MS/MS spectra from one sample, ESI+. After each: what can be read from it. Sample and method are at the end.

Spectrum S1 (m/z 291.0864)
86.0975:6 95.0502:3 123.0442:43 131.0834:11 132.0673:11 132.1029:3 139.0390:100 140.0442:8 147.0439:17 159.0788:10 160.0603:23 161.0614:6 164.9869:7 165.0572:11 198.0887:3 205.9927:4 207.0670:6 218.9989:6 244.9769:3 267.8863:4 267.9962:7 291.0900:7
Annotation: Tentatively epicatechin, Oc1cc(O)c2c(c1)OC(c1ccc(O)c(O)c1)C(O)C2 (C15H14O6, [M+H]+). A better scan would help confirm this. It comes off at 0.9 min.
Candidates for C15H14O6 [M+H]+, with the chance of each: epicatechin, Oc1cc(O)c2c(c1)OC(c1ccc(O)c(O)c1)C(O)C2, p=57%; Oc1cc(O)c(CC2OC2c2ccc(O)c(O)c2)c(O)c1, p=3%; 2-(2,3-dihydroxyphenyl)-3,4-dihydro-2H-chromene-3,5,7-triol, Oc1cc(O)c2c(c1)OC(c1cccc(O)c1O)C(O)C2, p=3%; not listed, p=37%
Fragment ions: 123.0442: C7H7O2+; 139.0390: C7H7O3+; 147.0439: C9H7O2+; 291.0900: C15H15O6+ precursor

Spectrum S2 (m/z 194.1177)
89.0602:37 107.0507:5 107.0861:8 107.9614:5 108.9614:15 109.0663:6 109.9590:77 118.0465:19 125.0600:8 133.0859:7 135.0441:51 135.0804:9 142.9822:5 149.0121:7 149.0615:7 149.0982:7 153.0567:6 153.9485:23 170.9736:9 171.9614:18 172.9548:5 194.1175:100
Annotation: Ion formula probably C11H16NO2+. It comes off at 0.9 min.

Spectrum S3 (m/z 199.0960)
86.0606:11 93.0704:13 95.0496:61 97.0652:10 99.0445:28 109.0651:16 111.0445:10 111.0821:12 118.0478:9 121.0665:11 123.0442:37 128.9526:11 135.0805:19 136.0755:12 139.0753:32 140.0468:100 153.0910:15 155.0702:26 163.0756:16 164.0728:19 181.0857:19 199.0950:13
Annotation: Composition C10H15O4+; not identified further. A better scan would help confirm this. It comes off at 0.9 min.
Fragment ions: 93.0704: C7H9+; 95.0496: C6H7O+; 97.0652: C6H9O+; 99.0445: C5H7O2+; 109.0651: C7H9O+ (loss of C3H6O3); 111.0445: C6H7O2+ (loss of C4H8O2); 123.0442: C7H7O2+ (loss of C3H8O2); 135.0805: C9H11O+ (loss of CH2O2 + H2O); 139.0753: C8H11O2+ (loss of C2H4O2); 140.0468: C7H8O3+•; 153.0910: C9H13O2+ (loss of CH2O2); 155.0702: C8H11O3+ (loss of C2H4O); 163.0756: C10H11O2+ (loss of 2 H2O); 181.0857: C10H13O3+ (loss of H2O); 199.0950: C10H15O4+ precursor

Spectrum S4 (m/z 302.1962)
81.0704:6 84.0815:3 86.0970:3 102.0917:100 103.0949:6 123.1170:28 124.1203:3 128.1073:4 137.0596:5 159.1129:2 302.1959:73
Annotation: Tentatively CC1(C)CC(OC(=O)CCC(=O)O)CC(C)(C)N1CCO (C15H27NO5, [M+H]+). It comes off at 0.9 min.
Candidates for C15H27NO5 [M+H]+, with the chance of each: CC1(C)CC(OC(=O)CCC(=O)O)CC(C)(C)N1CCO, p=65%; CC1(C)CC(O)CC(C)(C)N1CCOC(=O)CCC(=O)O, p=5%; CCON1C(C)(C)CC(OC(=O)CCC(=O)O)CC1(C)C, p=4%; CC(O)N1C(C)(C)CC(OC(=O)CCC(=O)O)CC1(C)C, p=3%; not listed, p=23%
Fragment ions: 81.0704: C6H9+; 102.0917: C5H12NO+; 123.1170: C9H15+; 137.0596: C8H9O2+; 302.1959: C15H28NO5+ precursor

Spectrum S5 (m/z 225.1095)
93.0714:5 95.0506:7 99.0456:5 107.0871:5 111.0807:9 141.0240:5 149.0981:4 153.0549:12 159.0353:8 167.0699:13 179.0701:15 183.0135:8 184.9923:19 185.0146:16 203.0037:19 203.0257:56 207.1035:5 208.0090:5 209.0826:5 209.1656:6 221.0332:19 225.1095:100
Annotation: Ion formula probably C10H18NaO4+. It comes off at 0.9 min.

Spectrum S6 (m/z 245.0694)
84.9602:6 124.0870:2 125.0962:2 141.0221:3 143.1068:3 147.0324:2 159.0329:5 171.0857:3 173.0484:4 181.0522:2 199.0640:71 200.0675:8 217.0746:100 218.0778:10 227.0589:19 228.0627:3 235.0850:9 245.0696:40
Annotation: Likely metal adduct ion. It comes off at 1.0 min.

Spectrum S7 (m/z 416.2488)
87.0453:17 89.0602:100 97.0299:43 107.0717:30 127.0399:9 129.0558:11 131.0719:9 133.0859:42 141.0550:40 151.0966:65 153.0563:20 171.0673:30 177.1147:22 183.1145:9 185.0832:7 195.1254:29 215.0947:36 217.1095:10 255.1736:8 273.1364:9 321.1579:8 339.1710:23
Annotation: Fragments with one fitting formula: 141.0550 C7H9O3+, 133.0859 C6H13O3+, 89.0602 C4H9O2+. Possible markers: 133.0859 (polyethylene glycol unit), 89.0602 (polyethylene glycol unit). Formula: undetermined. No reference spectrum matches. It comes off at 1.0 min.

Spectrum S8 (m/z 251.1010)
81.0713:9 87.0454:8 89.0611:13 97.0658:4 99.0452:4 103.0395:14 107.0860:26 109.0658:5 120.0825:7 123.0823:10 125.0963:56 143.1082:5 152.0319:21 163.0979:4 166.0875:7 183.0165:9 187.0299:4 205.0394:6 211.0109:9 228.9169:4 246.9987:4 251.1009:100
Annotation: Tentatively Pyroglutamylvaline, CC(C)C(NC(=O)C1CCC(=O)N1)C(=O)O or a related isomer (C10H16N2O4, [M+Na]+). Another ion of the same compound would help confirm this. It comes off at 1.0 min.
Fragment ions: 97.0658: C6H9O+; 103.0395: C4H7O3+; 107.0860: C8H11+; 109.0658: C7H9O+; 125.0963: C8H13O+; 152.0319: C5H7NNaO3+ (loss of C5H9NO); 251.1009: C10H16N2NaO4+ precursor

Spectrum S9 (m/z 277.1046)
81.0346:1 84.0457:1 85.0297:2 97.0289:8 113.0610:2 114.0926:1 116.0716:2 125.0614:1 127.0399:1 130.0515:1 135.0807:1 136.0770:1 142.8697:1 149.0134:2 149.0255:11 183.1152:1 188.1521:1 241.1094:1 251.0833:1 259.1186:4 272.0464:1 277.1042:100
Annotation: Ion formula probably C10H22KO6+. Another ion of the same compound would help confirm this. It comes off at 1.1 min.

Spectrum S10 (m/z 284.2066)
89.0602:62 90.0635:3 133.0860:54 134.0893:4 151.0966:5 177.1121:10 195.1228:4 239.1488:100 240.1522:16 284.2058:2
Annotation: Tentatively 3,6,9,12,15-Pentaoxaheptadecan-1-ol, CCOCCOCCOCCOCCOCCO (C12H26O6, [M+NH4]+). Likely class: Organooxygen compounds. It comes off at 1.1 min.
Candidates for C12H26O6 [M+NH4]+, with the chance of each: 3,6,9,12,15-Pentaoxaheptadecan-1-ol, CCOCCOCCOCCOCCOCCO, p=55%; not listed, p=45%
Fragment ions: 89.0602: C4H9O2+; 133.0860: C6H13O3+; 151.0966: C6H15O4+; 195.1228: C8H19O5+ (loss of C4H11NO); 239.1488: C10H23O6+ (loss of C2H7N); 284.2058: C12H30NO6+ precursor

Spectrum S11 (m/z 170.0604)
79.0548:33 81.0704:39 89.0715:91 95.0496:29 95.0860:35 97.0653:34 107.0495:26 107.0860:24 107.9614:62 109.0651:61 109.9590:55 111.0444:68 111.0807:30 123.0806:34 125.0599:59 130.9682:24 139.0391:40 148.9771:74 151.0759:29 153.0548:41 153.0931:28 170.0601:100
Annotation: Ion formula probably C11H8NO+. Another ion of the same compound would help confirm this. Some main peaks are unassigned, so the spectrum may be mixed. It comes off at 1.1 min.

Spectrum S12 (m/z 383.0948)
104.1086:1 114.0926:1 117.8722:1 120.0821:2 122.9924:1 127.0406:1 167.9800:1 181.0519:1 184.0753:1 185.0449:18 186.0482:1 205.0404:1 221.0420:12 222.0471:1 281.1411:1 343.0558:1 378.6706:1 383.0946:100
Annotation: Ion formula probably C15H20NaO10+. A better scan would help confirm this. It comes off at 1.1 min.
Candidates for C15H20O10 [M+Na]+, with the chance of each: Glucosyringic acid, COc1cc(C(=O)O)cc(OC)c1OC1OC(CO)C(O)C(O)C1O, p=6%; Benzoic acid + 1O, 2MeO, O-Hex, COc1cc(C(=O)OC2OC(CO)C(O)C(O)C2O)cc(OC)c1O, p=6%; COc1cc(C(=O)OC2OC(CO)C(O)C(O)C2O)cc(O)c1OC, p=5%; COc1cc(C(=O)O)c(OC)cc1OC1OC(CO)C(O)C(O)C1O (in silico), p=3%; not listed, p=80%
Fragment ions: 122.9924: C2H3O6+; 185.0449: C8H9O5+; 221.0420: C9H10NaO5+; 383.0946: C15H20NaO10+ precursor

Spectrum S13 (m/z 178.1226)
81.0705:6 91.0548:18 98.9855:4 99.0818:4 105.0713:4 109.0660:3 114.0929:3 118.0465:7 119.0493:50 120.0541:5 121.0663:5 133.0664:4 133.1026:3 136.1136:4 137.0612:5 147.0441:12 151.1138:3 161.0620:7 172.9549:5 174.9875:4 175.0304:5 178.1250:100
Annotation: Neutral losses: C3H9N to 119.0493. Fragments with one fitting formula: 91.0548 C7H7+, 81.0705 C6H9+. Possible markers: 91.0548 (benzyl or tropylium). Formula candidates: C11H16NO+, score 0.12. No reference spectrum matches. It comes off at 1.1 min.

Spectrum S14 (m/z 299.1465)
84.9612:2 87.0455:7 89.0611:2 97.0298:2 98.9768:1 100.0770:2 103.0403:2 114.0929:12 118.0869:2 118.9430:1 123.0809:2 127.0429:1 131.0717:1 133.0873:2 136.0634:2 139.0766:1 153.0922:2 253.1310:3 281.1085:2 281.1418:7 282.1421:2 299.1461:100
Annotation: Fragments with one fitting formula: 123.0809 C8H11O+, 118.0869 C5H12NO2+. Formula: undetermined. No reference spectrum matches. It comes off at 1.1 min.

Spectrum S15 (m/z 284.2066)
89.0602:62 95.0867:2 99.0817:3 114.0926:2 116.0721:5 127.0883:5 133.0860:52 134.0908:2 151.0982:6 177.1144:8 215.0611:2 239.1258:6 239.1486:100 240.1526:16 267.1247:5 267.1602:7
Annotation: Ion C12H30NO6+, likely [M+NH4]+ of C12H26O6; structure open. A better scan would help confirm this. It comes off at 1.2 min.
Candidates for C12H26O6 [M+NH4]+, with the chance of each: 3,6,9,12,15-Pentaoxaheptadecan-1-ol, CCOCCOCCOCCOCCOCCO, p=25%; not listed, p=75%
Fragment ions: 89.0602: C4H9O2+; 133.0860: C6H13O3+; 239.1486: C10H23O6+ (loss of C2H7N)

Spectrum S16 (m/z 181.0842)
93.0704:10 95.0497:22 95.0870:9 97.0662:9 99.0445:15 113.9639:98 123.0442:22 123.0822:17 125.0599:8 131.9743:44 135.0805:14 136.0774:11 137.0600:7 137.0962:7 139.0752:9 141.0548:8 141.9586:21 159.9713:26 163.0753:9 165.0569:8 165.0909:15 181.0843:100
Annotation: Ion formula probably C8H14NaO3+. Another ion of the same compound would help confirm this. Some main peaks are unassigned, so the spectrum may be mixed. It comes off at 1.2 min.

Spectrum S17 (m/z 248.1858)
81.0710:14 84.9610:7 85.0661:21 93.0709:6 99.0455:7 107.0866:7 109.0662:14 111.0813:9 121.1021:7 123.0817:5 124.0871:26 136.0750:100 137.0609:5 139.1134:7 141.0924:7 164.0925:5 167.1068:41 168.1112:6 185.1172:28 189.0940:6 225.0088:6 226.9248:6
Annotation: Ion formula probably C12H26NO4+. It comes off at 1.2 min.
Fragment ions: 93.0709: C7H9+; 107.0866: C8H11+; 111.0813: C7H11O+; 121.1021: C9H13+; 164.0925: C6H14NO4+ (loss of C6H12); 167.1068: C10H15O2+ (loss of C2H11NO2); 185.1172: C10H17O3+ (loss of C2H9NO)

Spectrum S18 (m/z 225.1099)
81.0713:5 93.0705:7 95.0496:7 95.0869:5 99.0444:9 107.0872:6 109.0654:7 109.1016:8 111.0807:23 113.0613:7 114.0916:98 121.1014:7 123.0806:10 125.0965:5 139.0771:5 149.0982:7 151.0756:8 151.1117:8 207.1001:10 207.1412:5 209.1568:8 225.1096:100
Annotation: Ion formula probably C10H18NaO4+. It comes off at 1.2 min.

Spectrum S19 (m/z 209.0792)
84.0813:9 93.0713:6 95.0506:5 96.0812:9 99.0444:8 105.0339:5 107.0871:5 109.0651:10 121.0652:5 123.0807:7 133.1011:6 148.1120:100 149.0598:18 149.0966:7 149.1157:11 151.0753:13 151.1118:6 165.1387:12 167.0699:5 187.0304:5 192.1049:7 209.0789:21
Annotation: Fragments with one fitting formula: 133.1011 C10H13+, 123.0807 C8H11O+, 109.0651 C7H9O+, 99.0444 C5H7O2+. Formula: undetermined. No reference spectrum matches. It comes off at 1.2 min.

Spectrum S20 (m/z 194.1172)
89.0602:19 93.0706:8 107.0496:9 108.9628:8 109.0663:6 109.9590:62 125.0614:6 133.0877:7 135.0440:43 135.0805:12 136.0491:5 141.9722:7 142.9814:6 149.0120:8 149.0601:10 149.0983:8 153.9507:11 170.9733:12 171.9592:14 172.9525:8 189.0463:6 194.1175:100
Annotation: Composition C11H16NO2+; not identified further. It comes off at 1.2 min.

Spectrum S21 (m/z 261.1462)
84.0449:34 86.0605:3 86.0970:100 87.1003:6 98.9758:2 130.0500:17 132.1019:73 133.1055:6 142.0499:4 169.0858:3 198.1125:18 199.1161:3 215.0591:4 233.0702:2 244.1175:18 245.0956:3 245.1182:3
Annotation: Fragments with one fitting formula: 132.1019 C6H14NO2+, 130.0500 C5H8NO3+, 86.0970 C5H12N+, 84.0449 C4H6NO+. Possible markers: 86.0970 (leucine or isoleucine immonium), 84.0449 (glutamate or glutamine fragment). Formula: undetermined. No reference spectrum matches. It comes off at 1.2 min.

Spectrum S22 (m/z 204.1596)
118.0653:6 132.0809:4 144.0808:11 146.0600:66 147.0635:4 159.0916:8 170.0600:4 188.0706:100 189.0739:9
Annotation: Formula: undetermined. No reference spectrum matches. It comes off at 1.2 min.

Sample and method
Sample origin: Homo sapiens
Instrument: Q Exactive
Preparation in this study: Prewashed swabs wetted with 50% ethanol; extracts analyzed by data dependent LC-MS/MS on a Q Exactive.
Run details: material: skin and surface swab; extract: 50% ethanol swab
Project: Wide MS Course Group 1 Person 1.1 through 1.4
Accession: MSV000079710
